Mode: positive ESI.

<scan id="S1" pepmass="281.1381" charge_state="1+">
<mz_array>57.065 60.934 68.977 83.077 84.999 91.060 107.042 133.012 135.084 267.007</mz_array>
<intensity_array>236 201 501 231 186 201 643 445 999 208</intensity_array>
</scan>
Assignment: Composition C15H21O5+; not identified further. A better scan would help confirm this. Much of the strong signal is not assigned to this ion. tR 762 s.

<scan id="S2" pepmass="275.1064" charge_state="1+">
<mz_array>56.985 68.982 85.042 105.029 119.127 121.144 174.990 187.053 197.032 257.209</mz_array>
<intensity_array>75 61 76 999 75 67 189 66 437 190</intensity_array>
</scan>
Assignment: Composition C19H15O2+; not identified further. A better scan would help confirm this. Much of the strong signal is not assigned to this ion. tR 762 s.

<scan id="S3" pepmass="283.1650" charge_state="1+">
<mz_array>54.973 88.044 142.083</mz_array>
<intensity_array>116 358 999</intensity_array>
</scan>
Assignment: Best ion formula, uncertain: C14H23N2O4+. A better scan would help confirm this. Much of the strong signal is not assigned to this ion. tR 762 s.

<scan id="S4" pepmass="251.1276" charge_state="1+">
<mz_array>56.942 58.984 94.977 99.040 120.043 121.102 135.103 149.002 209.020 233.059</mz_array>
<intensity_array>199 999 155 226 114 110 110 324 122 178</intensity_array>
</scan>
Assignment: Composition C14H19O4+; not identified further. A better scan would help confirm this. Much of the strong signal is not assigned to this ion. tR 762 s.

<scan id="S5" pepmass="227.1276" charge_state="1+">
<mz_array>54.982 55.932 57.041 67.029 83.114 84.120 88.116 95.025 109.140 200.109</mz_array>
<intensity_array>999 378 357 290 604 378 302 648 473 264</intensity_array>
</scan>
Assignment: Composition C12H19O4+; not identified further. A better scan would help confirm this. Much of the strong signal is not assigned to this ion. tR 762 s.

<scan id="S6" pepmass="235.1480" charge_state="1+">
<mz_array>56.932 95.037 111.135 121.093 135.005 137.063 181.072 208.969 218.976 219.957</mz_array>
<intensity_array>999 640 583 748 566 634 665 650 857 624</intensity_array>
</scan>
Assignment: Best ion formula, uncertain: C18H19+. A better scan would help confirm this. Much of the strong signal is not assigned to this ion. tR 762 s.

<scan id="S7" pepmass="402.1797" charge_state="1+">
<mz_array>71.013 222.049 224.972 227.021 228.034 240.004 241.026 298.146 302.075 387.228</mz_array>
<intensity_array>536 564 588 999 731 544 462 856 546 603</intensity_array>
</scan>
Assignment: Unassigned. tR 762 s.

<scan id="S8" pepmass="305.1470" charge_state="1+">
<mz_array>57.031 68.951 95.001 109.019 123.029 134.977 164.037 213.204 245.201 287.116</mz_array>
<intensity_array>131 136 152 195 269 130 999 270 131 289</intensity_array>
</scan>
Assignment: Best ion formula, uncertain: C14H22N2NaO4+. Another ion of the same compound would help confirm this. tR 763 s.

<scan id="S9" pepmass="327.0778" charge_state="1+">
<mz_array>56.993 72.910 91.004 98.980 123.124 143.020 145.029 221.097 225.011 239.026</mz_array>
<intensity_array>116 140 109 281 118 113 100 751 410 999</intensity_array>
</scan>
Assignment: No confident match or formula. tR 763 s.

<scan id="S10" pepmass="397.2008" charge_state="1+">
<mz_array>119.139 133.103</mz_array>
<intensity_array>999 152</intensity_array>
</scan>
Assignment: Composition C24H29O5+; not identified further. A better scan would help confirm this. Much of the strong signal is not assigned to this ion. tR 763 s.

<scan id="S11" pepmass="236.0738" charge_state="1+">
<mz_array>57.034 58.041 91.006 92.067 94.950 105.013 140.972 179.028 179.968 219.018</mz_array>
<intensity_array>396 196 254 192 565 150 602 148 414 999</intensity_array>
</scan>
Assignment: Composition C12H14NO2S+; not identified further. A better scan would help confirm this. tR 763 s.

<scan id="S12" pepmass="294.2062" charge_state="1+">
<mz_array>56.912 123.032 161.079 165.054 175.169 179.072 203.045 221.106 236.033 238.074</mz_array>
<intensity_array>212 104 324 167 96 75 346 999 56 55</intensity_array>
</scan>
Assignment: Best ion formula, uncertain: C17H28NO3+. tR 763 s.

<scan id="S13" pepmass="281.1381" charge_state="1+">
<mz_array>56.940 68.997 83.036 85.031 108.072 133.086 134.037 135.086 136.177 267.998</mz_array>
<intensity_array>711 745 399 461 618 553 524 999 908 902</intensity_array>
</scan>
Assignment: Composition C15H21O5+; not identified further. A better scan would help confirm this. Much of the strong signal is not assigned to this ion. tR 763 s.

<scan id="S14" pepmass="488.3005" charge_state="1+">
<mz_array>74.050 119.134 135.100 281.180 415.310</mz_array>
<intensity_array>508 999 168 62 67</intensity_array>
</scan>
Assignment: Best ion formula, uncertain: C28H42NO6+. A better scan would help confirm this. Much of the strong signal is not assigned to this ion. tR 763 s.

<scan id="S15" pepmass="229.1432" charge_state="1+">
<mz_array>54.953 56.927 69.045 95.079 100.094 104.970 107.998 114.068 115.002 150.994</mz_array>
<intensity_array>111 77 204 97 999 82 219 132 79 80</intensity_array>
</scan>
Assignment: Unassigned. tR 763 s.

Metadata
Source: Homo sapiens
Instrument: Orbitrap Eclipse
Method: MS/MS in quadrupole linear ion trap
Material: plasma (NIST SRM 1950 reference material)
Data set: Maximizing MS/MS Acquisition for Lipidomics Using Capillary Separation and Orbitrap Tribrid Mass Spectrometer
